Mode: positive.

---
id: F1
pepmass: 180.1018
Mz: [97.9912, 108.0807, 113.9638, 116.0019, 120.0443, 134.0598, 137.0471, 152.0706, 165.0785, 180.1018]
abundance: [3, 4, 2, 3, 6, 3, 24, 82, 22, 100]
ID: Tentatively ethyl 4-(methylamino)benzoate, CCOC(=O)c1ccc(NC)cc1 (C10H13NO2, [M+H]+). Likely class: Benzene and substituted derivatives. RT 4.0 min.
Peak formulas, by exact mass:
- 108.0807 C7H10N+
- 120.0443 C7H6NO+
- 137.0471 C7H7NO2+•
- 152.0706 C8H10NO2+
- 165.0785 C9H11NO2+•
- 180.1018 C10H14NO2+ precursor
Possible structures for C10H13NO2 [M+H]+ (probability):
- ethyl 4-(methylamino)benzoate, CCOC(=O)c1ccc(NC)cc1 0.54
- other 0.46

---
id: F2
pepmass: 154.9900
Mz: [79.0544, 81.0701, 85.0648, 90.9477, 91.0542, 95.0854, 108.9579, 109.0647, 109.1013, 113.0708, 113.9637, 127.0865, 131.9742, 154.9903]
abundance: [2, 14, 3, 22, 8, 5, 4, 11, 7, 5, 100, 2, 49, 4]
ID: Likely iron adduct ion: FeC4H7N2O+. RT 4.0 min.

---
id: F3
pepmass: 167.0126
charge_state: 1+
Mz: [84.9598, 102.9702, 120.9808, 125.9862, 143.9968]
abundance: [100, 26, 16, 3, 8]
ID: Reads as inorganic or metal-containing ion. RT 4.0 min.

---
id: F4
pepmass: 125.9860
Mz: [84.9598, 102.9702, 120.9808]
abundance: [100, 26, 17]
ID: Likely calcium adduct ion: CaC3H4NO2+. RT 4.1 min.

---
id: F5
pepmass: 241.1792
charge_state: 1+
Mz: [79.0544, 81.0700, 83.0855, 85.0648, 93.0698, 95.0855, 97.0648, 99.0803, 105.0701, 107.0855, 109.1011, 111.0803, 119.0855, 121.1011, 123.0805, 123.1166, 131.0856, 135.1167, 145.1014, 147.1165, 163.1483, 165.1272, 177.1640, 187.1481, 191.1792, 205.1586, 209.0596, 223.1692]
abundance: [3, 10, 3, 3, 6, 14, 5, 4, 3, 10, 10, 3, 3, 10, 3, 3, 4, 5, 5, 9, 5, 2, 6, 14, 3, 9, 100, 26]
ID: Composition C14H25O3+; not identified further. RT 4.1 min.

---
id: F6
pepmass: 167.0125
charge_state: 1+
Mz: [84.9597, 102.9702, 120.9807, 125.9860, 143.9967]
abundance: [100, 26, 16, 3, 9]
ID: Reads as inorganic or metal-containing ion. RT 4.1 min.

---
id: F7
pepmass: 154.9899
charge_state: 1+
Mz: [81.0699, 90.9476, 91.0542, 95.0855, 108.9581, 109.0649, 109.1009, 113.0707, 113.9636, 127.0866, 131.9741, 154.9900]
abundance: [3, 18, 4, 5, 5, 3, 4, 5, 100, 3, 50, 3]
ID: Reads as inorganic or metal-containing ion. RT 4.2 min.

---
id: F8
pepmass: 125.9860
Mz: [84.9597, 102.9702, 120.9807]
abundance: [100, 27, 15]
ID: Likely calcium adduct ion: CaC3H4NO2+. RT 4.2 min.

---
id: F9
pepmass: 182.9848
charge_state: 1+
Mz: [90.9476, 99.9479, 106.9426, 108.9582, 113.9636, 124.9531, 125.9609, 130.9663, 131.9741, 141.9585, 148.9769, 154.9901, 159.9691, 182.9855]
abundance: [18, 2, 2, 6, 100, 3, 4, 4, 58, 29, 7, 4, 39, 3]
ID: Reads as inorganic or metal-containing ion. RT 4.2 min.

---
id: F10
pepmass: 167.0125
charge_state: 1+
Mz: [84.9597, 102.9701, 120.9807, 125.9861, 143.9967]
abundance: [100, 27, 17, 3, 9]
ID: Reads as inorganic or metal-containing ion. RT 4.2 min.

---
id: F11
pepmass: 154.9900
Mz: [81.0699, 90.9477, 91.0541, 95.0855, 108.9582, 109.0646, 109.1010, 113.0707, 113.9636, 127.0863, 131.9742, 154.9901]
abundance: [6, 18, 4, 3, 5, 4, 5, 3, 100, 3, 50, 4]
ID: Reads as inorganic or metal-containing ion. RT 4.2 min.

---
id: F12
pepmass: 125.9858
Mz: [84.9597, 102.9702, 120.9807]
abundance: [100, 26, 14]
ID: Likely calcium adduct ion: CaC3H4NO2+. RT 4.3 min.

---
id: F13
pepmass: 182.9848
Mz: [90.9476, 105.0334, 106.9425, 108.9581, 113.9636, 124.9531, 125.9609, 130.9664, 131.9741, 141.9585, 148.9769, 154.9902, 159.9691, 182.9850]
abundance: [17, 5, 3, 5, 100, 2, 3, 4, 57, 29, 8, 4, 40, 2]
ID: Reads as inorganic or metal-containing ion. RT 4.3 min.

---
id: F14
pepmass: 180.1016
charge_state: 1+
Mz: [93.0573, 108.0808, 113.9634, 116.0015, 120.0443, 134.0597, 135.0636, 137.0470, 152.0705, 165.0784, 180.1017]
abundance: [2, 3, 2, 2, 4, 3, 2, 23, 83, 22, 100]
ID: Tentatively ethyl 4-(methylamino)benzoate, CCOC(=O)c1ccc(NC)cc1 (C10H13NO2, [M+H]+). Likely class: Benzene and substituted derivatives. RT 4.3 min.
Peak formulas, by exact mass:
- 120.0443 C7H6NO+
- 137.0470 C7H7NO2+•
- 152.0705 C8H10NO2+
- 165.0784 C9H11NO2+•
- 180.1017 C10H14NO2+ precursor
Possible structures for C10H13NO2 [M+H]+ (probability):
- ethyl 4-(methylamino)benzoate, CCOC(=O)c1ccc(NC)cc1 0.54
- other 0.46

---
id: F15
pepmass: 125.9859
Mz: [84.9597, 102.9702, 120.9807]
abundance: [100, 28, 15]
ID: Likely calcium adduct ion: CaC3H4NO2+. RT 4.4 min.

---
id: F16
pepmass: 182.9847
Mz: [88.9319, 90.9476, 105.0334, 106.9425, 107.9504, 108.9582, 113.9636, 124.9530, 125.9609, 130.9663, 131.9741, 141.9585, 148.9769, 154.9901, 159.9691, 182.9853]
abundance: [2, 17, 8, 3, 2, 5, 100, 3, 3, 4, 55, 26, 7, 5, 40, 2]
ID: Reads as inorganic or metal-containing ion. RT 4.4 min.

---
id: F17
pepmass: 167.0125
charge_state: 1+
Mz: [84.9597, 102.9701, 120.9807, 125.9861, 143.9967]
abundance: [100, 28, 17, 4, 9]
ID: Reads as inorganic or metal-containing ion. RT 4.4 min.

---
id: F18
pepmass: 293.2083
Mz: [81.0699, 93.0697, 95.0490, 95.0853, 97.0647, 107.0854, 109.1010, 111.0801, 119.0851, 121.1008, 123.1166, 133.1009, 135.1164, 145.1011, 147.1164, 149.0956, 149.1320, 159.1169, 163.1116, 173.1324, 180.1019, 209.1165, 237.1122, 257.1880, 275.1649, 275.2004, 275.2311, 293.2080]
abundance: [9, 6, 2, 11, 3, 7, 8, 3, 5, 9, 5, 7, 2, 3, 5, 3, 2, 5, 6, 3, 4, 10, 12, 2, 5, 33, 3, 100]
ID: Best ion formula, uncertain: C16H30NaO3+. This ion alone may not settle the call. RT 4.4 min.
Peak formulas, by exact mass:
- 81.0699 C6H9+
- 93.0697 C7H9+
- 95.0490 C6H7O+
- 95.0853 C7H11+
- 97.0647 C6H9O+
- 107.0854 C8H11+
- 109.1010 C8H13+
- 111.0801 C7H11O+
- 119.0851 C9H11+
- 121.1008 C9H13+
- 123.1166 C9H15+
- 133.1009 C10H13+
- 135.1164 C10H15+
- 145.1011 C11H13+
- 147.1164 C11H15+
- 149.0956 C10H13O+
- 149.1320 C11H17+
- 159.1169 C12H15+
- 173.1324 C13H17+
- 293.2080 C16H30NaO3+ precursor

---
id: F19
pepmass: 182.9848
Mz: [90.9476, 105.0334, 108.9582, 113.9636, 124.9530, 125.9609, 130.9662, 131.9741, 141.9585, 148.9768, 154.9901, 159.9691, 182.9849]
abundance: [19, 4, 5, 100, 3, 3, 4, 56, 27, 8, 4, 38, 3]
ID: Likely iron adduct ion: FeC5H7N2O2+. RT 4.5 min.

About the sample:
Source: Homo sapiens
Acquired on: Q Exactive
Clinical group: no disease reported
Extract: methanol-water (1:1)
Method: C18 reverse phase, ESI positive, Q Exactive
Material: tooth powder
Data set: phase2 1000 teeth
Accession: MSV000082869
